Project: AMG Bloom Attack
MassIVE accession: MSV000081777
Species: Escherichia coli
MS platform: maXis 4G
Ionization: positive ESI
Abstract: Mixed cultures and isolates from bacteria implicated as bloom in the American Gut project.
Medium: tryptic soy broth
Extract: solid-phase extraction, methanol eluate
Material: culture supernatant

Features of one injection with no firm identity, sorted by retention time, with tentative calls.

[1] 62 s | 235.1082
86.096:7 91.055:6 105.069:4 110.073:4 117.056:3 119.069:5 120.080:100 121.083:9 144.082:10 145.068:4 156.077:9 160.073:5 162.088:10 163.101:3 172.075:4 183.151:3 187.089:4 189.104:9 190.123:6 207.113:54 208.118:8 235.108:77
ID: [M+H]+ of C12H14N2O3; probably CYCLO(-PHE-SER), O=C1NC(Cc2ccccc2)C(=O)NC1CO or a near isomer. Likely class: Carboxylic acids and derivatives.
Chance of each structure for C12H14N2O3 [M+H]+: CYCLO(-PHE-SER), O=C1NC(Cc2ccccc2)C(=O)NC1CO (0.71) | something else (0.29)
Fragment ions: 91.055 C7H7+ | 119.069 C5H11O3+ | 120.080 C8H10N+ | 144.082 C10H10N+ (loss of C2H5NO3) | 172.075 C11H10NO+ (loss of CH5NO2) | 207.113 C11H15N2O2+ (loss of CO) | 235.108 precursor

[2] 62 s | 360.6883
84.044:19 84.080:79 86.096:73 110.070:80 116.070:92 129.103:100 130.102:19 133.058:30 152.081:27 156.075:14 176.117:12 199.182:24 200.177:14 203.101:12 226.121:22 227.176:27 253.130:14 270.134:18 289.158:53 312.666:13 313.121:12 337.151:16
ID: Low-mass fragments fit 116.070 C5H10NO2+, 86.096 C5H12N+, 84.080 C5H10N+. Often a marker: 86.096 (leucine or isoleucine immonium), 84.080 (lysine or pipecolate immonium); isomers are possible. No confident formula. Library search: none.

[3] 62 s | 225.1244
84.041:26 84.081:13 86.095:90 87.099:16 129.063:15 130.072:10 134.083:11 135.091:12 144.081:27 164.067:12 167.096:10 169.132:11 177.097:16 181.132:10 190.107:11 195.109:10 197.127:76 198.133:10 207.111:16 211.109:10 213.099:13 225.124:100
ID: Composition C11H17N2O3+; not identified further. A better scan would help confirm this.
Chance of each structure for C11H18N2O4 [M+H-H2O]+: Pyroglutamylleucine, CC(C)CC(NC(=O)C1CCC(=O)N1)C(=O)O (0.15) | CC(C)CC1NC(=O)C(CCC(=O)O)NC1=O (0.05) | 3-(5-butan-2-yl-3,6-dioxopiperazin-2-yl)propanoic acid, CCC(C)C1NC(=O)C(CCC(=O)O)NC1=O (0.04) | something else (0.76)
Fragment ions: 84.081 C5H10N+ | 86.095 C5H12N+ | 135.091 C8H11N2+ (loss of C3H6O3) | 144.081 C10H10N+ (loss of CH7NO3) | 169.132 C9H17N2O+ (loss of C2O2) | 181.132 C10H17N2O+ (loss of CO2) | 197.127 C10H17N2O2+ (loss of CO) | 207.111 C11H15N2O2+ (loss of H2O) | 211.109 C10H15N2O3+ (loss of CH2) | 225.124 precursor

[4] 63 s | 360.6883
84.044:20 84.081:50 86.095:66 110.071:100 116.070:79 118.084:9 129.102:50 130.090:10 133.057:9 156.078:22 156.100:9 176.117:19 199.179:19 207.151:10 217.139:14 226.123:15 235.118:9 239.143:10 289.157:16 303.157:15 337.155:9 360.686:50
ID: Low-mass fragments fit 116.070 C5H10NO2+, 86.095 C5H12N+, 84.081 C5H10N+. Often a marker: 86.095 (leucine or isoleucine immonium), 84.081 (lysine or pipecolate immonium); isomers are possible. No confident formula. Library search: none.

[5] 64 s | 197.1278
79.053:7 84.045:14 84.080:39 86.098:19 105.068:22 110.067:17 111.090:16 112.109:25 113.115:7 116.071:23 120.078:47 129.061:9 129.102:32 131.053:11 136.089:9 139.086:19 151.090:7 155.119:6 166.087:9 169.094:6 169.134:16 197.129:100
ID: Ion formula probably C10H17N2O2+. A better scan would help confirm this.
Fragment ions: 79.053 C6H7+ | 84.045 C4H6NO+ | 84.080 C5H10N+ | 105.068 C8H9+ (loss of C2H8N2O2) | 111.090 C6H11N2+ (loss of C4H6O2) | 116.071 C5H10NO2+ (loss of C5H7N) | 129.102 C6H13N2O+ (loss of C4H4O) | 139.086 C7H11N2O+ (loss of C3H6O) | 155.119 C8H15N2O+ (loss of C2H2O) | 166.087 C9H12NO2+ (loss of CH5N) | 169.134 C9H17N2O+ (loss of CO) | 197.129 precursor

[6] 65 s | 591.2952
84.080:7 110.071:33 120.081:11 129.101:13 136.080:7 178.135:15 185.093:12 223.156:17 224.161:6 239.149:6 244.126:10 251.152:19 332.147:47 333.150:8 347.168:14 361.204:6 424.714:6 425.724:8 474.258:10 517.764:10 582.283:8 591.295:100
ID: Low-mass fragments fit 120.081 C8H10N+, 84.080 C5H10N+. Often a marker: 120.081 (phenylalanine immonium); isomers are possible. No confident formula. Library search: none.

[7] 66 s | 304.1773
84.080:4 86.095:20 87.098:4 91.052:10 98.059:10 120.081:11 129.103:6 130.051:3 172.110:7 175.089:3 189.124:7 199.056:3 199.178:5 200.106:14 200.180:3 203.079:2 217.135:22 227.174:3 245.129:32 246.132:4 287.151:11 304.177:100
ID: [M+H]+ of C15H21N5O2; probably N=C(N)NCCCC1NC(=O)C(Cc2ccccc2)NC1=O or a near isomer. Likely class: Carboxylic acids and derivatives.
Chance of each structure for C15H21N5O2 [M+H]+: N=C(N)NCCCC1NC(=O)C(Cc2ccccc2)NC1=O (0.73) | something else (0.27)
Fragment ions: 84.080 C5H10N+ | 86.095 C5H12N+ | 91.052 C7H7+ | 120.081 C8H10N+ | 129.103 C6H13N2O+ | 172.110 C12H14N+ | 200.106 C13H14NO+ | 217.135 C13H17N2O+ (loss of C2H5N3O) | 245.129 C14H17N2O2+ (loss of CH5N3) | 287.151 C15H19N4O2+ (loss of NH3) | 304.177 precursor

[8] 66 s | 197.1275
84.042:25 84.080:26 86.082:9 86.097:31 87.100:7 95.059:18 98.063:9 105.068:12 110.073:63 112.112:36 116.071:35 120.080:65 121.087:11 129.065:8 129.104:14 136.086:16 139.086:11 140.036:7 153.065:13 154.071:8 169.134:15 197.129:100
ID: Ion C10H17N2O2+, likely [M+H]+ of C10H16N2O2; structure open. A better scan would help confirm this.
Fragment ions: 84.080 C5H10N+ | 86.097 C5H12N+ | 95.059 C5H7N2+ | 112.112 C7H14N+ (loss of C3H3NO2) | 116.071 C5H10NO2+ (loss of C5H7N) | 120.080 C8H10N+ (loss of C2H7NO2) | 129.065 C5H9N2O2+ (loss of C5H8) | 139.086 C7H11N2O+ (loss of C3H6O) | 153.065 C7H9N2O2+ (loss of C3H8) | 169.134 C9H17N2O+ (loss of CO) | 197.129 precursor
